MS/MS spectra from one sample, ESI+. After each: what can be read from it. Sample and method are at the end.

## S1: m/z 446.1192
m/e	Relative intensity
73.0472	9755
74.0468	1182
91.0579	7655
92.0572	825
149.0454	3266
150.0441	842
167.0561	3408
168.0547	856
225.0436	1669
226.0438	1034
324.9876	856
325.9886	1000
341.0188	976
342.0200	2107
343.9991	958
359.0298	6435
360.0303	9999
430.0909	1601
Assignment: Likely siloxane background ion. Confidence 0.95. RT = 2.7 min CE 35.

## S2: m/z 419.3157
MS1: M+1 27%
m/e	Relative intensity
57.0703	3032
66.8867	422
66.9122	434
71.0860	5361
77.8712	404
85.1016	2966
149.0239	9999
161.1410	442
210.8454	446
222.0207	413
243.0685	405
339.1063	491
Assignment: Formula candidates: C26H43O4+ 0.88. The first would be C26H42O4 as [M+H]+. Under C26H43O4+: peaks explained: 149.0239 C8H5O3+, 85.1016 C6H13+, 71.0860 C5H11+, 57.0703 C4H9+. RT = 2.7 min CE 35.

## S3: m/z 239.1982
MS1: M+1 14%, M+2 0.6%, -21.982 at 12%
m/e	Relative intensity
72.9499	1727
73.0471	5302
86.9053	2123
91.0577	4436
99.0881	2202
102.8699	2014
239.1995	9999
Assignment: Likely siloxane background ion. A better scan would help confirm this. Confidence 0.93. RT = 2.7 min CE 35.

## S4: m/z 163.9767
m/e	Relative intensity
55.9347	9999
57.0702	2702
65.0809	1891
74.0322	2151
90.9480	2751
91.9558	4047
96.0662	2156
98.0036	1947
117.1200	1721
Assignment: Likely inorganic or metal-containing ion. Confidence 0.80. RT = 2.8 min CE 35.

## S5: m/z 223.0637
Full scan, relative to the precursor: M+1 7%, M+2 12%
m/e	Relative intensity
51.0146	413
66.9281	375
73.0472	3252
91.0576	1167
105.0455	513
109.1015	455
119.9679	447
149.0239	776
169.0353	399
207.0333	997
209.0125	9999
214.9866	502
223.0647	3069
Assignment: Likely metal adduct ion. Confidence 0.55. RT = 2.7 min CE 35.

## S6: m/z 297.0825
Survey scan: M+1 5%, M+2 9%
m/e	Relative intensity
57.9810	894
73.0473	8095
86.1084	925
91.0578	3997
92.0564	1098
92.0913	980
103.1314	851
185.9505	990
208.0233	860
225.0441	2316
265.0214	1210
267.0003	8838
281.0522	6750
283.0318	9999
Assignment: Probably not a sample metabolite as such: iron adduct ion, FeC10H25O4S+. Confidence 0.68. RT = 2.8 min CE 35.

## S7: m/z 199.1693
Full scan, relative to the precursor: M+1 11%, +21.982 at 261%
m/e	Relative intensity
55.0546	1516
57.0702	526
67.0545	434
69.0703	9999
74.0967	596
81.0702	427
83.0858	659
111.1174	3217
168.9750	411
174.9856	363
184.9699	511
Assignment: C12H23O2+; most likely C12H22O2 as [M+H]+. No structure assigned. Confidence 0.88. RT = 2.7 min CE 35.
Fragment ions: 55.0546: C4H7+; 57.0702: C4H9+; 67.0545: C5H7+; 69.0703: C5H9+; 81.0702: C6H9+; 83.0858: C6H11+; 111.1174: C8H15+ (loss of C4H8O2)

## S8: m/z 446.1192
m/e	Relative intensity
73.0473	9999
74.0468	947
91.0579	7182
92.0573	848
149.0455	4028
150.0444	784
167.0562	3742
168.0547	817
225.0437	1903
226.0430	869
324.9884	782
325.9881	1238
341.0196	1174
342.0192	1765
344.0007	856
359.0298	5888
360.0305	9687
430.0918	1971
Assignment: Likely siloxane background ion. Confidence 0.95. RT = 2.8 min CE 35.

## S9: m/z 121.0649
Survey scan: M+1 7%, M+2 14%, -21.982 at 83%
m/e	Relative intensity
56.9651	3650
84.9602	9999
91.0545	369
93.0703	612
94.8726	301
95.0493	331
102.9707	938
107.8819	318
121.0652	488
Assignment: Tentative composition C8H9O+. This spectrum alone may not be enough to confirm it. Some main peaks are unassigned, so the spectrum may be mixed. RT = 2.8 min CE 35.

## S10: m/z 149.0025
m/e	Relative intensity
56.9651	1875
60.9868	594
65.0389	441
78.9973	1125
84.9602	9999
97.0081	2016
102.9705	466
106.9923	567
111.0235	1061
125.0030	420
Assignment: Probably not a sample metabolite as such: calcium adduct ion, CaC5H5N2O+. Confidence 0.70. The spectrum may be mixed. RT = 2.8 min CE 35.

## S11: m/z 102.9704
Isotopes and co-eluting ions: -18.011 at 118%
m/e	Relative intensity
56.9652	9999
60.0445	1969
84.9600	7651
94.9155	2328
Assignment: Likely inorganic or metal-containing ion. Confidence 0.80. RT = 2.8 min CE 35.

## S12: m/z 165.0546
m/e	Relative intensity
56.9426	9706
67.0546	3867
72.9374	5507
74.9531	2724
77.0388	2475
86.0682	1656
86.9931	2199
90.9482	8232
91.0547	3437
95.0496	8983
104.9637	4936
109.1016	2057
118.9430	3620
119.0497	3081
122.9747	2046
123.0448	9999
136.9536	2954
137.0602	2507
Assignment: Ion formula C9H9O3+; adduct and structure open. Some main peaks are unassigned, so the spectrum may be mixed. The spectrum may be mixed. RT = 2.8 min CE 35.

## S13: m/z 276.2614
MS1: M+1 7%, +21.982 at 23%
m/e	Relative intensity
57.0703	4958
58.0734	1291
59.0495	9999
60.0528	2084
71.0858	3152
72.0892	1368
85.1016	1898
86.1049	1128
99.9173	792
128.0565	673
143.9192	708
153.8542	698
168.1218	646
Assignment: C16H35O3+; most likely C16H34O3 as [M+H]+. No structure assigned. What was isolated is the M+1 isotope of that ion. Confidence 0.92. RT = 2.8 min CE 35.

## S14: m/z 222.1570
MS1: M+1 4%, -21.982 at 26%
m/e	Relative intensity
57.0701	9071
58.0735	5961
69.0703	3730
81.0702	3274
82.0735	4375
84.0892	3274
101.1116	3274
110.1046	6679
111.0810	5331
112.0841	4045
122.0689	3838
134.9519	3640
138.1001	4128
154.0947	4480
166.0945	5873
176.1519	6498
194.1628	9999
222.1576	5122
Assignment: Ion formula C14H21O2+; adduct and structure open. What was isolated is the M+1 isotope of that ion. RT = 2.8 min CE 35.

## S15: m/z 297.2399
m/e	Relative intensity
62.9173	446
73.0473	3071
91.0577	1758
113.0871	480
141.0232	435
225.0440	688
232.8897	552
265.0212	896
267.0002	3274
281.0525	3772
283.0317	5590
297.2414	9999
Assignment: Ion formula C16H34NaO3+; adduct and structure open. This ion alone may not settle the call. Some main peaks are unassigned, so the spectrum may be mixed. The spectrum may be mixed. RT = 2.7 min CE 35.

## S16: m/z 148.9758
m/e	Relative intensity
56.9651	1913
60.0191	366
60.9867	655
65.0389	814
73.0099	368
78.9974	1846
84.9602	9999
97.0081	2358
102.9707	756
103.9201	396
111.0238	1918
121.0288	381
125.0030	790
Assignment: Likely inorganic or metal-containing ion. A better scan would help confirm this. Confidence 0.78. The spectrum may be mixed. RT = 2.8 min CE 35.

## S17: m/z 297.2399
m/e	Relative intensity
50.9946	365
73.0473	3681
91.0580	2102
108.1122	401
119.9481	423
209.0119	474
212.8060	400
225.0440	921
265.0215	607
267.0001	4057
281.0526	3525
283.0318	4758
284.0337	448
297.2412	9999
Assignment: Ion formula C16H34NaO3+; adduct and structure open. This ion alone may not settle the call. Some main peaks are unassigned, so the spectrum may be mixed. The spectrum may be mixed. RT = 2.8 min CE 35.

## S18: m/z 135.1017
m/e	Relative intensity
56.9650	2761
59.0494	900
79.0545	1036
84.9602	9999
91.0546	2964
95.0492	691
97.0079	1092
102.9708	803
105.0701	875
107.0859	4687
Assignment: Tentative composition C6H15O3+. Some main peaks are unassigned, so the spectrum may be mixed. The spectrum may be mixed. RT = 2.7 min CE 35.

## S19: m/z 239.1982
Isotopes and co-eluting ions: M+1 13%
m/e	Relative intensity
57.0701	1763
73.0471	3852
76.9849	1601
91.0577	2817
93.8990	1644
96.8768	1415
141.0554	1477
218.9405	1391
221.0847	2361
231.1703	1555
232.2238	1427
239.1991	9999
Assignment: Likely siloxane background ion. A better scan would help confirm this. Confidence 0.93. RT = 2.8 min CE 35.

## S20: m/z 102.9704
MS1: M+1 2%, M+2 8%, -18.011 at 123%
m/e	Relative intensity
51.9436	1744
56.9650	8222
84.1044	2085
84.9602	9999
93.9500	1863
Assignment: Likely inorganic or metal-containing ion. Confidence 0.65. RT = 2.7 min CE 35.

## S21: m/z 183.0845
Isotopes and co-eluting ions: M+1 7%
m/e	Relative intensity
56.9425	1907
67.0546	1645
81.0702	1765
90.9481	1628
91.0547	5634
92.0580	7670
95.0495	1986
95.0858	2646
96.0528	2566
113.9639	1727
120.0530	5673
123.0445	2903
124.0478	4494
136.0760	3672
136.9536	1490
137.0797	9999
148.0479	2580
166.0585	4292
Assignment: Ion formula C9H12NO3+; adduct and structure open. What was isolated is the M+1 isotope of that ion. RT = 2.8 min CE 35.

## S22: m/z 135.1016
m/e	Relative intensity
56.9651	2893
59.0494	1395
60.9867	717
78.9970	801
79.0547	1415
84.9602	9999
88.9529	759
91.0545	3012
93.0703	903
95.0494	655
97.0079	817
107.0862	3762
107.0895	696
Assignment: Tentative composition C6H15O3+. Some main peaks are unassigned, so the spectrum may be mixed. The spectrum may be mixed. RT = 2.8 min CE 35.

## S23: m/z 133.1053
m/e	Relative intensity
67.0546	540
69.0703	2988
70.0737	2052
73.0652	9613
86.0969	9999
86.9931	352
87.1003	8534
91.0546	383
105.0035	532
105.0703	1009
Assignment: C6H14NO2+; most likely C6H13NO2 as [M+H]+. No structure assigned. Likely class: Carboxylic acids and derivatives. What was isolated is the M+1 isotope of that ion. Confidence 0.83. The spectrum may be mixed. RT = 2.8 min CE 35.

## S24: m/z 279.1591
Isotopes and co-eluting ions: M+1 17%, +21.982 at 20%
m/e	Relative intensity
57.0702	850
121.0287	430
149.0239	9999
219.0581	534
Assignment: Likely Dibutyl phthalate, CCCCOC(=O)c1ccccc1C(=O)OCCCC or a close isomer (C16H22O4, [M+H]+). Likely class: Benzene and substituted derivatives. Confidence 0.82. RT = 2.8 min CE 35.
Structure candidates for C16H22O4 [M+H]+, most likely first: Dibutyl phthalate, CCCCOC(=O)c1ccccc1C(=O)OCCCC (0.82); Diisobutyl phthalate, CC(C)COC(=O)c1ccccc1C(=O)OCC(C)C (0.06); something else (0.12)
Fragment ions: 57.0702: C4H9+; 121.0287: C7H5O2+; 149.0239: C8H5O3+

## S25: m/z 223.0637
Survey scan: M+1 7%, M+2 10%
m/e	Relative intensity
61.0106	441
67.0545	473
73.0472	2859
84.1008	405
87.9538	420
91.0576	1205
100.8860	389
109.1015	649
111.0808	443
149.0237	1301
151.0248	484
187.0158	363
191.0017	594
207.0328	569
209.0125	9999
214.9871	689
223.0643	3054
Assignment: Likely metal adduct ion. Confidence 0.55. RT = 2.8 min CE 35.

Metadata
Organism: Vibrio cholerae
MS platform: Thermo Fusion Orbitrap
Material: bacterial cells
Method: rp pos
Strain: N16961 background
Sample metadata: sample source: Bacterial origin; factor: mutanat
Data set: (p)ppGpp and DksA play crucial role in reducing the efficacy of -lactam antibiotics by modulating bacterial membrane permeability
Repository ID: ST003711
